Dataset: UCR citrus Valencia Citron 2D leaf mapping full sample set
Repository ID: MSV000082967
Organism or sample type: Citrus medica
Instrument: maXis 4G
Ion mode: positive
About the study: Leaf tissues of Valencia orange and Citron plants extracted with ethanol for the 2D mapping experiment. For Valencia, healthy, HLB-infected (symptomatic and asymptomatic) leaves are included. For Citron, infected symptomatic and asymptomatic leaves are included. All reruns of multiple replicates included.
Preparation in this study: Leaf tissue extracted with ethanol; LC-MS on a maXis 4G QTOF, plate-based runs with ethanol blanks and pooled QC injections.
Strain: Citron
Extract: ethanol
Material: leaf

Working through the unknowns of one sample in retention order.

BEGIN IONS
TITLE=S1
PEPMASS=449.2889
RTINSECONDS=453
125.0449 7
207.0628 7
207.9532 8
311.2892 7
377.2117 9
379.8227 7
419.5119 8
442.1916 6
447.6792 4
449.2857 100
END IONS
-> Ion formula C24H42NaO6+; adduct and structure open. This ion alone may not settle the call.

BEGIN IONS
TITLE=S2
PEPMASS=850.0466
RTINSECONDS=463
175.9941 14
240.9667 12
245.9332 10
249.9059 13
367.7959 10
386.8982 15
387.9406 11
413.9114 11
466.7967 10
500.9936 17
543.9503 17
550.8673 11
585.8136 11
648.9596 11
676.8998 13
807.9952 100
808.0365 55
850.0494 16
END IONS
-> Losses from the precursor: C2H2O to 808.0365, C3H6 to 807.9952.

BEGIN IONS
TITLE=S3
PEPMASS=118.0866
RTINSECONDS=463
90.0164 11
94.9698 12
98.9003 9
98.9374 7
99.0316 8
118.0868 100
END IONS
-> Best ion formula, uncertain: C5H12NO2+.

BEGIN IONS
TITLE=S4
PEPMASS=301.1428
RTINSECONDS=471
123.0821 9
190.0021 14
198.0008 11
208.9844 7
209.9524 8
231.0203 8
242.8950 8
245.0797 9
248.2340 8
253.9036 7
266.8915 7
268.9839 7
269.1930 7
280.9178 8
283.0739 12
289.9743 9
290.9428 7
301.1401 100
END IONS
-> Best ion formula, uncertain: C16H22NaO4+. A better scan would help confirm this.

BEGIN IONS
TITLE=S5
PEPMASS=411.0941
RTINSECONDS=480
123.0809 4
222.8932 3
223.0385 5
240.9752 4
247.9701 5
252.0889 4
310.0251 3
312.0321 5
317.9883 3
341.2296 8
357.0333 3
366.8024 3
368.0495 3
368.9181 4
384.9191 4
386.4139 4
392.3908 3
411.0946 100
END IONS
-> Best ion formula, uncertain: C22H16N2NaO5+. A better scan would help confirm this.

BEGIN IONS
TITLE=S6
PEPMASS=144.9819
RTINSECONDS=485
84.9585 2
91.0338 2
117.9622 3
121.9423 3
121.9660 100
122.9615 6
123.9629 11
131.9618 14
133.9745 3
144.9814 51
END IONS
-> Reads as inorganic or metal-containing ion.

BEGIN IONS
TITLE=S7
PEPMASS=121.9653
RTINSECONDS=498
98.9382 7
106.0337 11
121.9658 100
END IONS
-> Reads as inorganic or metal-containing ion. A better scan would help confirm this.

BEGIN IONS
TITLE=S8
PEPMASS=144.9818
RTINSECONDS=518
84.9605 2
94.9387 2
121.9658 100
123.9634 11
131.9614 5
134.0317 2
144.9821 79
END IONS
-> Reads as inorganic or metal-containing ion.
